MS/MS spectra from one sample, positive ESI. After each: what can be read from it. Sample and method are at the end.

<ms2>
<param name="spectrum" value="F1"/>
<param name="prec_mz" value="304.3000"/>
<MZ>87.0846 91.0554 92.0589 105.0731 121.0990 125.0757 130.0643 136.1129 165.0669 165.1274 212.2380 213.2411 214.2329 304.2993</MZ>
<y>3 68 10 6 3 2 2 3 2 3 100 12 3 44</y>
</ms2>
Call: Likely Benzododecinium, CCCCCCCCCCCC[N+](C)(C)Cc1ccccc1 or a close isomer (C21H38N, [M]+). Likely class: Benzene and substituted derivatives. A better scan would help confirm this. Confidence 0.90. Eluted at 5.7 min.
Assigned peaks: 304.2993 = C21H38N+ precursor; 212.2380 = C14H30N+
Ranked candidates for C21H38N [M]+: 0.90 Benzododecinium, CCCCCCCCCCCC[N+](C)(C)Cc1ccccc1; 0.10 not listed

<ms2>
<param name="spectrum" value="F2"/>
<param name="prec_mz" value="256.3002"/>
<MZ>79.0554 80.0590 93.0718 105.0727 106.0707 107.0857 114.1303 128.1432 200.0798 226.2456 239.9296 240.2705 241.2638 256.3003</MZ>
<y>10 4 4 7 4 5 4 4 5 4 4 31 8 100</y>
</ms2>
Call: Composition C17H38N+; not identified further. A better scan would help confirm this. Eluted at 5.7 min.

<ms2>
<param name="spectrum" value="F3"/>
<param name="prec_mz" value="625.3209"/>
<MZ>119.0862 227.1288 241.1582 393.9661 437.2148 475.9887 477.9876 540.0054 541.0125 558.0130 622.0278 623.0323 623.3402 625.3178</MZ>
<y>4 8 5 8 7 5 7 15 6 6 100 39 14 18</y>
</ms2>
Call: Tentative composition C30H50NaO12+. A better scan would help confirm this. Some main peaks are unassigned, so the spectrum may be mixed. Eluted at 5.7 min.

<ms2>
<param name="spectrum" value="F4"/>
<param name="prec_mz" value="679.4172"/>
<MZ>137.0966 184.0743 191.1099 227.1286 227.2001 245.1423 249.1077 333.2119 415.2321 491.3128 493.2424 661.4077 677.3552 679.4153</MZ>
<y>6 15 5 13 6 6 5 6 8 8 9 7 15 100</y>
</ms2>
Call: Neutral losses: H2O to 661.4077. Small ions: 137.0966 C9H13O+. No confident formula. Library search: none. Eluted at 5.7 min.

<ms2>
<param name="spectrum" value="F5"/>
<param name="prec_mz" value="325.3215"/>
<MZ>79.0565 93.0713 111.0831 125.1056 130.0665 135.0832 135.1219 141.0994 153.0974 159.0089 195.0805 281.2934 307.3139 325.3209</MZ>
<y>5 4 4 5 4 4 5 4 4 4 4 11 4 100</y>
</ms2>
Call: Tentative composition C20H41N2O+. Eluted at 5.8 min.

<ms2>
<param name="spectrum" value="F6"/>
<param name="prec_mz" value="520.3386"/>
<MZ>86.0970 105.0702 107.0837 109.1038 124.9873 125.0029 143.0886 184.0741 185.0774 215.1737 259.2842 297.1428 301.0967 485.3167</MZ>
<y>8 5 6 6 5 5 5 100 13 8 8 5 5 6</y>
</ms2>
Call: Likely formula C26H50NO7P ([M+H]+, ion C26H51NO7P+). Likely class: Glycerophospholipids. Confidence 0.85. Eluted at 5.9 min.
Assigned peaks: 184.0741 = C5H15NO4P+; 105.0702 = C8H9+; 86.0970 = C5H12N+

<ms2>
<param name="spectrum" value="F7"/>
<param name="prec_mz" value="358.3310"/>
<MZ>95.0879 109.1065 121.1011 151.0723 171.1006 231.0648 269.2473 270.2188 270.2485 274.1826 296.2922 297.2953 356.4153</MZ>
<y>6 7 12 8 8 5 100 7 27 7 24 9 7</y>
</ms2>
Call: Composition C21H44NO3+; not identified further. A better scan would help confirm this. Confidence 0.95. Eluted at 5.9 min.
Assigned peaks: 269.2473 = C17H33O2+; 171.1006 = C9H15O3+; 121.1011 = C9H13+

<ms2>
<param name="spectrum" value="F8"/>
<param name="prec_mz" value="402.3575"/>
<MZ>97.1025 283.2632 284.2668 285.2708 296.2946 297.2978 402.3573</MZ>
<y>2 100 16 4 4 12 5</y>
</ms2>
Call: Tentatively 2-hexadecanoyloxyethyl-bis(2-hydroxyethyl)-methylazanium, CCCCCCCCCCCCCCCC(=O)OCC[N+](C)(CCO)CCO or a related isomer (C23H48NO4, [M]+). Confidence 0.70. Eluted at 6.1 min.
Assigned peaks: 402.3573 = C23H48NO4+ precursor; 296.2946 = C19H38NO+; 283.2632 = C18H35O2+
Ranked candidates: 0.70 2-hexadecanoyloxyethyl-bis(2-hydroxyethyl)-methylazanium, CCCCCCCCCCCCCCCC(=O)OCC[N+](C)(CCO)CCO as [M]+; 0.03 2-[2-[2-(methylamino)ethoxy]ethoxy]ethyl hexadecanoate, CCCCCCCCCCCCCCCC(=O)OCCOCCOCCNC as [M+H]+; 0.27 not listed

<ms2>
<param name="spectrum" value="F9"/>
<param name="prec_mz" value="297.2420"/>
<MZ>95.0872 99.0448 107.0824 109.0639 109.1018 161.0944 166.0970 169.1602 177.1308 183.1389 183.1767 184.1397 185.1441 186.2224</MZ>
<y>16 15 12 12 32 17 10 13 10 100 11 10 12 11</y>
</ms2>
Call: Composition C18H33O3+; not identified further. A better scan would help confirm this. Confidence 0.98. Eluted at 6.3 min.
Assigned peaks: 183.1389 = C11H19O2+; 109.1018 = C8H13+; 109.0639 = C7H9O+; 99.0448 = C5H7O2+

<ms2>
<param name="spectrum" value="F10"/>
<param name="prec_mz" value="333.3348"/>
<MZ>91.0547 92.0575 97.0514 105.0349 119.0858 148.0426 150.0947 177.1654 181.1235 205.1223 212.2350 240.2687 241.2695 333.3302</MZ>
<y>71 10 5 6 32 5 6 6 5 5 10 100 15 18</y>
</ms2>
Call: Small ions: 119.0858 C9H11+, 91.0547 C7H7+. No confident formula. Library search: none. Eluted at 6.4 min.

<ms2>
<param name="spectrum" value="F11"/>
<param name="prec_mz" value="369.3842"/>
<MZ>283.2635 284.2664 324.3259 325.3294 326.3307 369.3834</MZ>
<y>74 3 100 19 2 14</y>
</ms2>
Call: Tentatively Stearamidopropyl dimethylamine, CCCCCCCCCCCCCCCCCC(=O)NCCCN(C)C or a related isomer (C23H48N2O, [M+H]+). A better scan would help confirm this. Confidence 0.70. Eluted at 6.4 min.
Assigned peaks: 369.3834 = C23H49N2O+ precursor; 324.3259 = C21H42NO+
Ranked candidates for C23H48N2O [M+H]+: 0.70 Stearamidopropyl dimethylamine, CCCCCCCCCCCCCCCCCC(=O)NCCCN(C)C; 0.03 N-[3-(dimethylamino)propyl]-16-methylheptadecanamide, CC(C)CCCCCCCCCCCCCCC(=O)NCCCN(C)C; 0.27 not listed

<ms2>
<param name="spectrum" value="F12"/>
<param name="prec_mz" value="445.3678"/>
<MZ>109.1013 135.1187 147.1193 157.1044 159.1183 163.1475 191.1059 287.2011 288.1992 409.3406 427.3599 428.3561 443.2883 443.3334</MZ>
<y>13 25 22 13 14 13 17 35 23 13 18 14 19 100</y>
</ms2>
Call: Tentative composition C29H49O3+. Eluted at 6.5 min.

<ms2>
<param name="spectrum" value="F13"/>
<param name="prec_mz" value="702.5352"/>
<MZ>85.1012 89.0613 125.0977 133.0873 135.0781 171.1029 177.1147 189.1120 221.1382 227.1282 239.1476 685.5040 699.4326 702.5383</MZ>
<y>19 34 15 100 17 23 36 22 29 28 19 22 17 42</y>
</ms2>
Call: Composition C35H76NO12+; not identified further. A better scan would help confirm this. Eluted at 6.6 min.

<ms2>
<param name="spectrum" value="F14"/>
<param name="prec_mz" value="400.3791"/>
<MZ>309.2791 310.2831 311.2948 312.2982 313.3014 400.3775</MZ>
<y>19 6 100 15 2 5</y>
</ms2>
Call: Candidate ion formulas, none certain: C24H50NO3+ (44% of fragment height). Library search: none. Eluted at 6.7 min.

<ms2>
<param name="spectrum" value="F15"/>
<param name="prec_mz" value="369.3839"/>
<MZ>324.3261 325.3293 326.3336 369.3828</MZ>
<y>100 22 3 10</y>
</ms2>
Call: Likely Stearamidopropyl dimethylamine, CCCCCCCCCCCCCCCCCC(=O)NCCCN(C)C or a close isomer (C23H48N2O, [M+H]+). Likely class: Fatty Acyls. Confidence 0.80. Eluted at 6.7 min.
Assigned peaks: 369.3828 = C23H49N2O+ precursor; 324.3261 = C21H42NO+
Ranked candidates for C23H48N2O [M+H]+: 0.80 Stearamidopropyl dimethylamine, CCCCCCCCCCCCCCCCCC(=O)NCCCN(C)C; 0.20 not listed

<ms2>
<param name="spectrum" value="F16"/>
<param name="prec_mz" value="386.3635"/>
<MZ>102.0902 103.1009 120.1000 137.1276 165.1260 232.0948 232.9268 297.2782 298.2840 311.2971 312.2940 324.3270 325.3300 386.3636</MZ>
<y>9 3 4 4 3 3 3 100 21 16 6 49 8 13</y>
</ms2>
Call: Candidate ion formulas, none certain: C23H48NO3+ (33% of fragment height). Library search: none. Eluted at 6.8 min.

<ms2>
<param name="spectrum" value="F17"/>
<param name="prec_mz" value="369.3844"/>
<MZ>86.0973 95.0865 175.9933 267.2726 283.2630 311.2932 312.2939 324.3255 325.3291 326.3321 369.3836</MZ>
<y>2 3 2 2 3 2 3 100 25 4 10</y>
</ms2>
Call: Likely Stearamidopropyl dimethylamine, CCCCCCCCCCCCCCCCCC(=O)NCCCN(C)C or a close isomer (C23H48N2O, [M+H]+). A better scan would help confirm this. Confidence 0.74. Eluted at 7.0 min.
Assigned peaks: 369.3836 = C23H49N2O+ precursor; 324.3255 = C21H42NO+
Ranked candidates for C23H48N2O [M+H]+: 0.74 Stearamidopropyl dimethylamine, CCCCCCCCCCCCCCCCCC(=O)NCCCN(C)C; 0.26 not listed

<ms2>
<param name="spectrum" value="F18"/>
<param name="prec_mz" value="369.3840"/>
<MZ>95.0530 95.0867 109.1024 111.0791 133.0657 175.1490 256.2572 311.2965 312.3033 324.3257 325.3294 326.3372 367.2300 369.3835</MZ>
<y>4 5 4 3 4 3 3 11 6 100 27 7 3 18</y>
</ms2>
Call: Likely Stearamidopropyl dimethylamine, CCCCCCCCCCCCCCCCCC(=O)NCCCN(C)C or a close isomer (C23H48N2O, [M+H]+). Likely class: Fatty Acyls. A better scan would help confirm this. Confidence 0.76. Eluted at 7.0 min.
Assigned peaks: 369.3835 = C23H49N2O+ precursor; 324.3257 = C21H42NO+
Ranked candidates for C23H48N2O [M+H]+: 0.76 Stearamidopropyl dimethylamine, CCCCCCCCCCCCCCCCCC(=O)NCCCN(C)C; 0.24 not listed

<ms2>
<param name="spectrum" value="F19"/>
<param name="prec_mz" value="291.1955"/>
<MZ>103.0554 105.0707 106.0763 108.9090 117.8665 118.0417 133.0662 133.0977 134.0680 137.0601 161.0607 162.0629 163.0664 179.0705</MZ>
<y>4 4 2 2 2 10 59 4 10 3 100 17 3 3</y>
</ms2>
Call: Tentative composition C18H27O3+. The call may need more than this one scan. Confidence 0.57. Eluted at 7.2 min.
Assigned peaks: 161.0607 = C10H9O2+; 118.0417 = C8H6O+•

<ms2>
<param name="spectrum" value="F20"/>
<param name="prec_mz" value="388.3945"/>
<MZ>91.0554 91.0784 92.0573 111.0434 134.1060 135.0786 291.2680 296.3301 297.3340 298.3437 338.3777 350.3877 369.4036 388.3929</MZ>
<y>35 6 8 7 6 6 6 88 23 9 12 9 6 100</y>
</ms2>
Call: Tentatively N-Benzyldimethylstearyl ammonium, CCCCCCCCCCCCCCCCCC[N+](C)(C)Cc1ccccc1 or a related isomer (C27H50N, [M]+). Likely class: Benzene and substituted derivatives. Confidence 0.58. Eluted at 7.3 min.
Assigned peaks: 388.3929 = C27H50N+ precursor; 338.3777 = C23H48N+; 296.3301 = C20H42N+
Ranked candidates for C27H50N [M]+: 0.58 N-Benzyldimethylstearyl ammonium, CCCCCCCCCCCCCCCCCC[N+](C)(C)Cc1ccccc1; 0.06 benzyl-methyl-octyl-undecylazanium, CCCCCCCCCCC[N+](C)(CCCCCCCC)Cc1ccccc1; 0.03 benzyl-diethyl-hexadecylazanium, CCCCCCCCCCCCCCCC[N+](CC)(CC)Cc1ccccc1; 0.33 not listed

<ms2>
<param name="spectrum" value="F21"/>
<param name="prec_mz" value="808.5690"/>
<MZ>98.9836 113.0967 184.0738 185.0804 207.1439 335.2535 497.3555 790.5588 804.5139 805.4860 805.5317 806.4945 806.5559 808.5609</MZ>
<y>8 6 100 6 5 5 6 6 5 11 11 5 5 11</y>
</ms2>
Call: Likely formula C42H82NO11P ([M+H]+, ion C42H83NO11P+). Likely class: Glycerophospholipids. Confidence 0.83. Eluted at 7.4 min.
Assigned peaks: 790.5588 = C42H81NO10P+; 185.0804 = C9H13O4+; 184.0738 = C5H15NO4P+; 113.0967 = C7H13O+; 98.9836 = H4O4P+
Ranked candidates: 0.43 CCCCCCCCCCCCCCCC(=O)OCC(COP(=O)([O-])OCC[N+](C)(C)C)OC(=O)CCCCCCCC1OOC(CCCCCCCC)O1 as [M+H]+; 0.06 CCCCCCCCCCCCCCCC(=O)OCC(COP(=O)(O)OCC[N+](C)(C)C)OC(=O)CCCCCCCC1OOOC1CCCCCCCC as [M]+; 0.51 not listed

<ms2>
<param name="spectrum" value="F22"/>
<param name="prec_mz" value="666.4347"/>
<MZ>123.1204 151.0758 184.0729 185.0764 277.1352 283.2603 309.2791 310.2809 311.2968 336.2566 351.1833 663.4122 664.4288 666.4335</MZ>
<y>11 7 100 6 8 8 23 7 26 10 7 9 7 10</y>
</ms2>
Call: Tentative composition C33H65NO10P+. Likely class: Glycerophospholipids. Confidence 0.58. Eluted at 7.4 min.
Assigned peaks: 309.2791 = C20H37O2+; 184.0729 = C5H15NO4P+; 151.0758 = C9H11O2+

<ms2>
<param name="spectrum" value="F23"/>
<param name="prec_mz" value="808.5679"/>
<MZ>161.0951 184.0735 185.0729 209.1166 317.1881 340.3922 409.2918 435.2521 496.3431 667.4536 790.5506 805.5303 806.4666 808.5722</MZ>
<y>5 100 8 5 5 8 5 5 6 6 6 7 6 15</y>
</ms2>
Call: Likely formula C42H82NO11P ([M+H]+, ion C42H83NO11P+). Likely class: Glycerophospholipids. Confidence 0.83. Eluted at 7.5 min.
Assigned peaks: 808.5722 = C42H83NO11P+ precursor; 667.4536 = C34H68O10P+; 496.3431 = C24H51NO7P+; 409.2918 = C31H37+; 340.3922 = C23H50N+; 209.1166 = C12H17O3+; 184.0735 = C5H15NO4P+
Ranked candidates: 0.43 CCCCCCCCCCCCCCCC(=O)OCC(COP(=O)([O-])OCC[N+](C)(C)C)OC(=O)CCCCCCCC1OOC(CCCCCCCC)O1 as [M+H]+; 0.05 CCCCCCCCCCCCCCCC(=O)OCC(COP(=O)(O)OCC[N+](C)(C)C)OC(=O)CCCCCCCC1OOOC1CCCCCCCC as [M]+; 0.52 not listed

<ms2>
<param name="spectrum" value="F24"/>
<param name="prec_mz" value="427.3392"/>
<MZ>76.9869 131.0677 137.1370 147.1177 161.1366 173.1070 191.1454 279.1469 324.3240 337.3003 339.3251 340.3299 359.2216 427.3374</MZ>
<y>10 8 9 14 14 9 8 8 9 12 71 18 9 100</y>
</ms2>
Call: Small ions: 173.1070 C11H13N2+, 147.1177 C11H15+. No confident formula. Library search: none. Eluted at 7.6 min.

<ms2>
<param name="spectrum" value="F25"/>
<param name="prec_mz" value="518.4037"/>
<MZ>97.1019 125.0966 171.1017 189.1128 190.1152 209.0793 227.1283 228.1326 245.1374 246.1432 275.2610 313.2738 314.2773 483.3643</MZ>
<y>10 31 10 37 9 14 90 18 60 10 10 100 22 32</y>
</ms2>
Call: Tentative composition C28H56NO7+. Eluted at 7.7 min.
Assigned peaks: 313.2738 = C19H37O3+; 245.1374 = C12H21O5+; 227.1283 = C12H19O4+; 189.1128 = C9H17O4+; 171.1017 = C9H15O3+; 125.0966 = C8H13O+; 97.1019 = C7H13+

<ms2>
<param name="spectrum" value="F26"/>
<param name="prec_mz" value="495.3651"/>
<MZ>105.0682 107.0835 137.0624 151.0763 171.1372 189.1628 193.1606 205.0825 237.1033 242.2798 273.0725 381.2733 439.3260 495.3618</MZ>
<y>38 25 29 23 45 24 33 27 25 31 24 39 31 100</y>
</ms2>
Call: Composition C27H52NaO6+; not identified further. This ion alone may not settle the call. Eluted at 7.8 min.

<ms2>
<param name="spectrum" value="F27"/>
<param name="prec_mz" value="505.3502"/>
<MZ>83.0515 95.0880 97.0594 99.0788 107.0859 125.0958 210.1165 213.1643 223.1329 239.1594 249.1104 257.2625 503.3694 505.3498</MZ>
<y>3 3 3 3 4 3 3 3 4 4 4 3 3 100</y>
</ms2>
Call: Tentative composition C28H50NaO6+. A better scan would help confirm this. Eluted at 8.0 min.

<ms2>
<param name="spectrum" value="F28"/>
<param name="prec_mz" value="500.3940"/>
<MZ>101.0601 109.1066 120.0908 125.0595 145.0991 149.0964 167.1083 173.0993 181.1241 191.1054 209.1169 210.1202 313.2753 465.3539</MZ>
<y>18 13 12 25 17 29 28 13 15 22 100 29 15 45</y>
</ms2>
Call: Tentative composition C28H54NO6+. A better scan would help confirm this. Eluted at 8.0 min.

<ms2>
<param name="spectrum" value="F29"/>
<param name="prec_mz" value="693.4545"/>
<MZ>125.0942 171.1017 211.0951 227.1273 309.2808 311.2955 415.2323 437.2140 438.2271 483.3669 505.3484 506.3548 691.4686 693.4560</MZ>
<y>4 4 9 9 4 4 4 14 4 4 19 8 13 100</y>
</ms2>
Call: Tentative composition C37H66NaO10+. Eluted at 8.2 min.
Assigned peaks: 693.4560 = C37H66NaO10+ precursor; 505.3484 = C28H50NaO6+; 437.2140 = C21H34NaO8+; 311.2955 = C20H39O2+; 309.2808 = C20H37O2+; 227.1273 = C12H19O4+; 211.0951 = C9H16NaO4+; 171.1017 = C9H15O3+; 125.0942 = C6H14NaO+

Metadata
Organism or sample type: Homo sapiens
Instrument: maXis
Study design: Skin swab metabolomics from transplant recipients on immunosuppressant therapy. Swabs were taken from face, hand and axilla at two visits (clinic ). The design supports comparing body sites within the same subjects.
Sample: material: hand skin swab; method: reverse phase C18, ESI positive, maXis Impact HD; clinical group: transplant recipients, chronic illness; time: lab visit; treatment: immunosuppressant therapy after organ transplant; side: Left; extract: methanol 100%
Data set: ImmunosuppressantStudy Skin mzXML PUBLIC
